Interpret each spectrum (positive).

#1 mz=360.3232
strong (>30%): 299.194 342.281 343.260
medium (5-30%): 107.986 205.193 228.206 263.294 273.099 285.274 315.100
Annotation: Tentative composition C22H43NNaO+. Another ion of the same compound would help confirm this. RT 835 s.

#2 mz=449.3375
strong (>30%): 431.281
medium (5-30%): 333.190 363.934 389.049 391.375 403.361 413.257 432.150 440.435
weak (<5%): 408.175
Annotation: Tentative composition C26H45N2O4+. A better scan would help confirm this. Some main peaks are unassigned, so the spectrum may be mixed. RT 774 s.

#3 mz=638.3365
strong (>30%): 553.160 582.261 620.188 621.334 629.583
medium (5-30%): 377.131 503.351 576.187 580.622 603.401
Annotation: Tentative composition C33H54NO7P2+. Another ion of the same compound would help confirm this. Some main peaks are unassigned, so the spectrum may be mixed. RT 782 s.

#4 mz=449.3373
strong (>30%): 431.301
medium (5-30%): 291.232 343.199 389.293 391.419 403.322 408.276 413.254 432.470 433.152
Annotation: Tentative composition C26H45N2O4+. A better scan would help confirm this. RT 819 s.

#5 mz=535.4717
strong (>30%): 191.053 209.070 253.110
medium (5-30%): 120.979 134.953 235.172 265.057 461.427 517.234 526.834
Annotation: Ion formula C34H63O4+; adduct and structure open. A better scan would help confirm this. Some main peaks are unassigned, so the spectrum may be mixed. RT 813 s.

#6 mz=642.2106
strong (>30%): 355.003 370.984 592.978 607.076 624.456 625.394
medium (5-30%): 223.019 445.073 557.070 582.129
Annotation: Likely siloxane background ion. A better scan would help confirm this. Confidence 0.93. RT 790 s.

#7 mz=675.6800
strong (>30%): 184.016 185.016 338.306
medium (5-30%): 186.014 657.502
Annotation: Likely inorganic or metal-containing ion. A better scan would help confirm this. Confidence 0.72. RT 839 s.

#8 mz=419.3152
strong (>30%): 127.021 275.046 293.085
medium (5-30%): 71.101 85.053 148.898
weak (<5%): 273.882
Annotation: Ion formula C26H43O4+; adduct and structure open. A better scan would help confirm this. Some main peaks are unassigned, so the spectrum may be mixed. RT 833 s.

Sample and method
Mass spectrometer: LTQ Velos ETD
Run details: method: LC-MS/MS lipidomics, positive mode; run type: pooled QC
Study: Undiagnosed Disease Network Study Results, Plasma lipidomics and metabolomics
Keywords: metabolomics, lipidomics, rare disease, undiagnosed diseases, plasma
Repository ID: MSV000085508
